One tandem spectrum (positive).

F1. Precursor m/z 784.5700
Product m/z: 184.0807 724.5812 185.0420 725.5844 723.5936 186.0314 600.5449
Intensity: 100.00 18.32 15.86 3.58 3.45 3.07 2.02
Tentative composition C44H81NO8P+. The selected precursor is its M+2 isotope peak. Observed at 19.0 min.

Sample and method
Source: Homo sapiens
MS platform: LTQ Velos ETD
Run details: method: LC-MS/MS lipidomics positive mode; clinical group: reference population, no known metabolic disease; material: blood plasma
Data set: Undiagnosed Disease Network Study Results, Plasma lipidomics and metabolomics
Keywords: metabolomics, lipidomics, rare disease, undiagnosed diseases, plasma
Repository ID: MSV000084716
